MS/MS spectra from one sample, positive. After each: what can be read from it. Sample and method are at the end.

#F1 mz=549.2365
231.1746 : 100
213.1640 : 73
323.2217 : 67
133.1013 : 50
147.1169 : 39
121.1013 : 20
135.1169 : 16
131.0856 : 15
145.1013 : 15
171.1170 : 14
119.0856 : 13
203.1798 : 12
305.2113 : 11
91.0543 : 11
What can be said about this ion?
A weak lead: SQMG 16:4, C25H40O11S, [M+H]+. RT 518 s.
Peak assignments: m/z 91.0543 C7H7+; m/z 119.0856 C9H11+; m/z 121.1013 C9H13+; m/z 131.0856 C10H11+; m/z 133.1013 C10H13+; m/z 135.1169 C10H15+; m/z 145.1013 C11H13+; m/z 147.1169 C11H15+; m/z 171.1170 C13H15+; m/z 203.1798 C15H23+; m/z 213.1640 C16H21+; m/z 231.1746 C16H23O+; m/z 305.2113 C19H29O3+; m/z 323.2217 C19H31O4+

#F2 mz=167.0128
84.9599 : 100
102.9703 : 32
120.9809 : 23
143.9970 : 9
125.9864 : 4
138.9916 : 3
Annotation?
Reads as inorganic or metal-containing ion. RT 524 s.

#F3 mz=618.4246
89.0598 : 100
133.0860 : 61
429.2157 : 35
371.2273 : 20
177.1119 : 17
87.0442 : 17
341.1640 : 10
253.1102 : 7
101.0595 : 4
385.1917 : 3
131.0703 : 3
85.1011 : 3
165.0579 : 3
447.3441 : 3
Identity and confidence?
Small ions: 133.0860 C6H13O3+, 89.0598 C4H9O2+, 87.0442 C4H7O2+. No formula scored well. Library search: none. RT 527 s.

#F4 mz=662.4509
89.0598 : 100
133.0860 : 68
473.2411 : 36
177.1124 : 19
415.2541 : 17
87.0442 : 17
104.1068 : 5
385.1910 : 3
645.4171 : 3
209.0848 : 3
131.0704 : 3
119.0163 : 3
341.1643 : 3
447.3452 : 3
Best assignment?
Ion formula probably C34H64NO11+. This spectrum alone may not be enough to confirm it. RT 532 s.
Possible structures for C34H60O11 [M+NH4]+ (probability): 30% CCCCCCCCCc1ccc(OCCOCCOCCOCCOCCOCCOCCOCCOCCC(=O)O)cc1; 3% CCCCCCCCCc1ccc(OCCOCCOCCOCCOCCOCCOCCOCCOCC(=O)OC)cc1; 67% other
Peak assignments: m/z 87.0442 C4H7O2+; m/z 89.0598 C4H9O2+; m/z 133.0860 C6H13O3+; m/z 177.1124 C8H17O4+; m/z 415.2541 C18H39O10+

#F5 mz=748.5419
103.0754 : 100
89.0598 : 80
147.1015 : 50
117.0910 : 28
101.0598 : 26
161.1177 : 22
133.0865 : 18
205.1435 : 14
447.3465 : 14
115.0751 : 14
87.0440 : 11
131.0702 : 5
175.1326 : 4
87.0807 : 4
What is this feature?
C36H78NO14+; most likely C36H74O14 as [M+NH4]+. No structure assigned. RT 541 s.
Peak assignments: m/z 87.0440 C4H7O2+; m/z 87.0807 C5H11O+; m/z 89.0598 C4H9O2+; m/z 101.0598 C5H9O2+; m/z 103.0754 C5H11O2+; m/z 115.0751 C6H11O2+; m/z 117.0910 C6H13O2+; m/z 131.0702 C6H11O3+; m/z 133.0865 C6H13O3+; m/z 147.1015 C7H15O3+; m/z 161.1177 C8H17O3+; m/z 175.1326 C9H19O3+; m/z 205.1435 C10H21O4+

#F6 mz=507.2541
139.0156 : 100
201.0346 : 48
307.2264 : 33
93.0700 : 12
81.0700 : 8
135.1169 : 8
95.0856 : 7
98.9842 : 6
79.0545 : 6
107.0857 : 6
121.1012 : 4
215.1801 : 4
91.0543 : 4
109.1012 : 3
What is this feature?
Small ions: 135.1169 C10H15+, 107.0857 C8H11+, 95.0856 C7H11+, 93.0700 C7H9+, 81.0700 C6H9+, 79.0545 C6H7+. No formula scored well. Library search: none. RT 542 s.

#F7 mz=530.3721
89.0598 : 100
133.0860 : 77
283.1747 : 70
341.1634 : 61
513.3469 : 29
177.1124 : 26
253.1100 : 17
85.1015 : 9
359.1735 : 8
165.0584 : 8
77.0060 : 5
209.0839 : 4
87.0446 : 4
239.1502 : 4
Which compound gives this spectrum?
Ion formula probably C25H56NO8S+. RT 543 s.
Peak assignments: m/z 77.0060 C2H5OS+; m/z 85.1015 C6H13+; m/z 89.0598 C4H9O2+; m/z 133.0860 C6H13O3+; m/z 165.0584 C6H13O3S+; m/z 177.1124 C8H17O4+; m/z 209.0839 C8H17O4S+; m/z 283.1747 C12H27O7+; m/z 359.1735 C14H31O8S+; m/z 513.3469 C25H53O8S+ (loss of NH3)

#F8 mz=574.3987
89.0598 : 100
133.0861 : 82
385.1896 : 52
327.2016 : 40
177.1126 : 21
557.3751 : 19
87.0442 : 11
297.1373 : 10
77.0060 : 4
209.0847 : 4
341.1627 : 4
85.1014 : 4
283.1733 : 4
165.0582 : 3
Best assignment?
Small ions: 133.0861 C6H13O3+, 89.0598 C4H9O2+, 87.0442 C4H7O2+. No formula scored well. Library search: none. RT 544 s.

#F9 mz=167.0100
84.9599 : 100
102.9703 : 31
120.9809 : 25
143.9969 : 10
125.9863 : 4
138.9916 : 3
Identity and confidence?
Likely calcium adduct ion: CaC3H8N2O2Na+. RT 548 s.

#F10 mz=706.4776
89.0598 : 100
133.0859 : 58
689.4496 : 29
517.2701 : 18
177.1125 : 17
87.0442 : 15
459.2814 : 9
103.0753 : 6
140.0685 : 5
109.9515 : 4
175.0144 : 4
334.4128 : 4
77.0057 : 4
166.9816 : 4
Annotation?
Precursor loses NH3 to 689.4496. Small ions: 133.0859 C6H13O3+, 103.0753 C5H11O2+, 89.0598 C4H9O2+, 87.0442 C4H7O2+. No formula scored well. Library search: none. RT 548 s.

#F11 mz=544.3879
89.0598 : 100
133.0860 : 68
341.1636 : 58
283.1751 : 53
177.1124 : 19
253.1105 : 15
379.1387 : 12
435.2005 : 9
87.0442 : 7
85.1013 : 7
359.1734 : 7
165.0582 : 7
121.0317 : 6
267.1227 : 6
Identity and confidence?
Small ions: 133.0860 C6H13O3+, 89.0598 C4H9O2+, 87.0442 C4H7O2+, 85.1013 C6H13+. No formula scored well. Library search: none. RT 554 s.

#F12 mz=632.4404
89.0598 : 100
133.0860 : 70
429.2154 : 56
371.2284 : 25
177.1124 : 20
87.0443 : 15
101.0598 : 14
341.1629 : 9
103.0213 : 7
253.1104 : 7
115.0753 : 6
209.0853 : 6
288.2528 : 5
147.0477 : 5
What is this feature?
Small ions: 133.0860 C6H13O3+, 115.0753 C6H11O2+, 101.0598 C5H9O2+, 89.0598 C4H9O2+, 87.0443 C4H7O2+. No formula scored well. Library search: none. RT 555 s.

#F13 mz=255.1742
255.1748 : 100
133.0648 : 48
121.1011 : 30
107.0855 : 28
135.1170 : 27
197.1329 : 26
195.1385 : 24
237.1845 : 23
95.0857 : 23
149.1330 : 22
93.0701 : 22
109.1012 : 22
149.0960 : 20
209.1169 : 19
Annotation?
Ion formula probably C18H23O+. RT 558 s.
Peak assignments: m/z 93.0701 C7H9+; m/z 95.0857 C7H11+; m/z 107.0855 C8H11+; m/z 109.1012 C8H13+; m/z 121.1011 C9H13+; m/z 133.0648 C9H9O+; m/z 135.1170 C10H15+; m/z 149.0960 C10H13O+; m/z 149.1330 C11H17+; m/z 197.1329 C15H17+ (loss of C3H6O); m/z 255.1748 precursor

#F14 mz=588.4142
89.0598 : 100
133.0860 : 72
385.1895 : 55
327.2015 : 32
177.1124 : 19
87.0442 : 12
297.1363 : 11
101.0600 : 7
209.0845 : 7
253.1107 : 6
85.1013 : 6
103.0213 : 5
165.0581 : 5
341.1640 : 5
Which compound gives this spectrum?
Ion formula probably C28H62NO9S+. RT 559 s.
Peak assignments: m/z 85.1013 C6H13+; m/z 87.0442 C4H7O2+; m/z 89.0598 C4H9O2+; m/z 101.0600 C5H9O2+; m/z 103.0213 C4H7OS+; m/z 133.0860 C6H13O3+; m/z 165.0581 C6H13O3S+; m/z 177.1124 C8H17O4+; m/z 209.0845 C8H17O4S+; m/z 253.1107 C10H21O5S+; m/z 297.1363 C12H25O6S+; m/z 327.2015 C14H31O8+

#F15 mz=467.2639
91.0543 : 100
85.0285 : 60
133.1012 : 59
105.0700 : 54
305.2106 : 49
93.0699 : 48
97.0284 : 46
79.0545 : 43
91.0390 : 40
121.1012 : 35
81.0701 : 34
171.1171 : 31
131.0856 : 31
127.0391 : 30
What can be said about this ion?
Likely the lipid MGMG 16:4 (C25H40O9, [M+H-H2O]+). RT 559 s.
Peak assignments: m/z 79.0545 C6H7+; m/z 81.0701 C6H9+; m/z 85.0285 C4H5O2+; m/z 91.0390 C3H7O3+; m/z 91.0543 C7H7+; m/z 93.0699 C7H9+; m/z 97.0284 C5H5O2+; m/z 105.0700 C8H9+; m/z 121.1012 C9H13+; m/z 127.0391 C6H7O3+; m/z 131.0856 C10H11+; m/z 133.1012 C10H13+; m/z 171.1171 C13H15+; m/z 305.2106 C19H29O3+

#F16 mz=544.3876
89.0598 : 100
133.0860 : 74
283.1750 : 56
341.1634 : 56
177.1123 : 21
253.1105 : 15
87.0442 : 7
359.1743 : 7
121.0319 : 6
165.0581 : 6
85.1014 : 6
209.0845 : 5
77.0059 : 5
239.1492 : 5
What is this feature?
Small ions: 133.0860 C6H13O3+, 89.0598 C4H9O2+, 87.0442 C4H7O2+, 85.1014 C6H13+. No formula scored well. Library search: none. RT 560 s.

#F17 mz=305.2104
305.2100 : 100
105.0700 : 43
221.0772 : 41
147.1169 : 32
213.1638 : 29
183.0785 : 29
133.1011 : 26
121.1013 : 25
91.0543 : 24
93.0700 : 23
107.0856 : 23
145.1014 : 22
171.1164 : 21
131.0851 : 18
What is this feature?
A weak lead: MG 16:4, C19H30O4, [M+H-H2O]+. RT 560 s.
Peak assignments: m/z 91.0543 C7H7+; m/z 93.0700 C7H9+; m/z 105.0700 C8H9+; m/z 107.0856 C8H11+; m/z 121.1013 C9H13+; m/z 131.0851 C10H11+; m/z 133.1011 C10H13+; m/z 145.1014 C11H13+; m/z 147.1169 C11H15+; m/z 171.1164 C13H15+; m/z 213.1638 C16H21+ (loss of C3H8O3); m/z 305.2100 precursor

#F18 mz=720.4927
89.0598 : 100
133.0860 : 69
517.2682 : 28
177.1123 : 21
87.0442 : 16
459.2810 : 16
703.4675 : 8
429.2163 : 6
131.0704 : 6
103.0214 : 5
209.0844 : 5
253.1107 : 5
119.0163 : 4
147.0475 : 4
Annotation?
Ion formula probably C37H70NO12+. This spectrum alone may not be enough to confirm it. RT 564 s.
Possible structures for C37H66O12 [M+NH4]+ (probability): 21% CCCCCCCCCc1ccc(OCCOCCOCCOCCOCCOCCOCCOCCOCCOCCOC(C)=O)cc1; 79% other
Peak assignments: m/z 87.0442 C4H7O2+; m/z 89.0598 C4H9O2+; m/z 131.0704 C6H11O3+; m/z 133.0860 C6H13O3+; m/z 177.1123 C8H17O4+; m/z 459.2810 C20H43O11+

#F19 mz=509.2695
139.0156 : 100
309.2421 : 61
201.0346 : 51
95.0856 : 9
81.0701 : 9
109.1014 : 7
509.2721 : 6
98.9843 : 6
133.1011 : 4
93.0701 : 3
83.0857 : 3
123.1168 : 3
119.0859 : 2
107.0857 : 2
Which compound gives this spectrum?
Small ions: 109.1014 C8H13+, 95.0856 C7H11+, 81.0701 C6H9+. No formula scored well. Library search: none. RT 565 s.

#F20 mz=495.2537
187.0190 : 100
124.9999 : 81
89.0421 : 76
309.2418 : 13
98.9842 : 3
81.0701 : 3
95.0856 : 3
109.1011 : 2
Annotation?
Candidate ion formulas, none certain: C28H40NaO4S+, score 0.12. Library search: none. RT 567 s.

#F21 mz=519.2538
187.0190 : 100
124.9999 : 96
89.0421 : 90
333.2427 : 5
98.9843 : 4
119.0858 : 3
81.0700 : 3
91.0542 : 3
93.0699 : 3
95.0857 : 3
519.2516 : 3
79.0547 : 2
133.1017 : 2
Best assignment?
Ion formula probably C25H44O7PS+. RT 567 s.
Peak assignments: m/z 89.0421 C4H9S+; m/z 124.9999 C2H6O4P+; m/z 333.2427 C21H33O3+; m/z 519.2516 precursor

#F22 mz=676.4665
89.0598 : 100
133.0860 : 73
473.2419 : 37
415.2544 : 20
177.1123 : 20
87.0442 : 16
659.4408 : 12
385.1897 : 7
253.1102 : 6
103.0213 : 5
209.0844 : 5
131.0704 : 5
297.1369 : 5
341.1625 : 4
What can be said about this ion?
Precursor loses NH3 to 659.4408. Small ions: 133.0860 C6H13O3+, 131.0704 C6H11O3+, 89.0598 C4H9O2+, 87.0442 C4H7O2+. No formula scored well. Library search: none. RT 567 s.

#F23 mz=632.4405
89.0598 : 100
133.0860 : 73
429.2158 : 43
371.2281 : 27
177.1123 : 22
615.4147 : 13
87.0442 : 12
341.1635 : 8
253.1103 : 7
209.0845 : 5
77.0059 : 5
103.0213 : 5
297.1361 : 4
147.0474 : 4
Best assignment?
Precursor loses NH3 to 615.4147. Small ions: 133.0860 C6H13O3+, 89.0598 C4H9O2+, 87.0442 C4H7O2+. No formula scored well. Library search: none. RT 569 s.

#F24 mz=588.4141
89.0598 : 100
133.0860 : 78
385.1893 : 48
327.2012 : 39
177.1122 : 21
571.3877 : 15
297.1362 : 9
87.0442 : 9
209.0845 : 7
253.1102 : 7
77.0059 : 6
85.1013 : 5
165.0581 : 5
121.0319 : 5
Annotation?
Ion formula probably C28H62NO9S+. RT 571 s.
Peak assignments: m/z 77.0059 C2H5OS+; m/z 85.1013 C6H13+; m/z 87.0442 C4H7O2+; m/z 89.0598 C4H9O2+; m/z 121.0319 C4H9O2S+; m/z 133.0860 C6H13O3+; m/z 165.0581 C6H13O3S+; m/z 177.1122 C8H17O4+; m/z 209.0845 C8H17O4S+; m/z 253.1102 C10H21O5S+; m/z 327.2012 C14H31O8+; m/z 571.3877 C28H59O9S+ (loss of NH3)

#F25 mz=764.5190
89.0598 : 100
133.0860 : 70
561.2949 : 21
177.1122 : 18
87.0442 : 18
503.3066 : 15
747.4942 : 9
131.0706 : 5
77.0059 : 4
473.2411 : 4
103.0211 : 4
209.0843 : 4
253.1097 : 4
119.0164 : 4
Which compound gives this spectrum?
Small ions: 133.0860 C6H13O3+, 89.0598 C4H9O2+, 87.0442 C4H7O2+. No formula scored well. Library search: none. RT 571 s.

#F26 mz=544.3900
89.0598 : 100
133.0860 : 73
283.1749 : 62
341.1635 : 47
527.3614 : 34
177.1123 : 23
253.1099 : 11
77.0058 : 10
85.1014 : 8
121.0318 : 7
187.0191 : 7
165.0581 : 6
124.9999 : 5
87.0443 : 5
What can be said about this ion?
Small ions: 133.0860 C6H13O3+, 89.0598 C4H9O2+, 85.1014 C6H13+. No formula scored well. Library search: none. RT 573 s.

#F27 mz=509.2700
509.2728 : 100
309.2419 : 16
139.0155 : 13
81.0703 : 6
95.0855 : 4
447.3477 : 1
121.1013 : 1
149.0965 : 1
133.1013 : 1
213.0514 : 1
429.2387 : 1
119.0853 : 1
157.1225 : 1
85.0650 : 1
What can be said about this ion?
Small ions: 157.1225 C9H17O2+, 149.0965 C10H13O+, 133.1013 C10H13+, 121.1013 C9H13+, 119.0853 C9H11+, 95.0855 C7H11+, 85.0650 C5H9O+, 81.0703 C6H9+. No formula scored well. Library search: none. RT 579 s.

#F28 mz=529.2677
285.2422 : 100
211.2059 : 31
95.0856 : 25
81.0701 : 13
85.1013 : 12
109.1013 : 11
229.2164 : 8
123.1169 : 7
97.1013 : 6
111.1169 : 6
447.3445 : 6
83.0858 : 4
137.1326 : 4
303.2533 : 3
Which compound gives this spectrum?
Likely the lipid SQMG 14:0 (C23H44O11S, [M+H]+). RT 580 s.
Peak assignments: m/z 81.0701 C6H9+; m/z 83.0858 C6H11+; m/z 85.1013 C6H13+; m/z 95.0856 C7H11+; m/z 97.1013 C7H13+; m/z 109.1013 C8H13+; m/z 111.1169 C8H15+; m/z 123.1169 C9H15+; m/z 211.2059 C14H27O+; m/z 229.2164 C14H29O2+; m/z 285.2422 C17H33O3+

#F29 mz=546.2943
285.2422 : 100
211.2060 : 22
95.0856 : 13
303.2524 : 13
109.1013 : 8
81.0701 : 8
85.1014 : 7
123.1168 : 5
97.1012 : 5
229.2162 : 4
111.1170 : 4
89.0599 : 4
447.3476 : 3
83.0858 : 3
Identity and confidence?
A weak lead: SQMG 14:0, C23H44O11S, [M+NH4]+. RT 580 s.
Peak assignments: m/z 81.0701 C6H9+; m/z 85.1014 C6H13+; m/z 95.0856 C7H11+; m/z 97.1012 C7H13+; m/z 109.1013 C8H13+; m/z 111.1170 C8H15+; m/z 123.1168 C9H15+; m/z 211.2060 C14H27O+; m/z 229.2162 C14H29O2+; m/z 285.2422 C17H33O3+; m/z 303.2524 C17H35O4+

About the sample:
Sample origin: Pseudo-nitzschia delicatissima
Instrument: Q-Exactive
Preparation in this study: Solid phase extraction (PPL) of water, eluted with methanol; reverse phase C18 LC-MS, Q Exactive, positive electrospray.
Run details: extract: unfiltered; material: culture dissolved organic matter
Title: Pseudonitzschia Metabolomes
Tags: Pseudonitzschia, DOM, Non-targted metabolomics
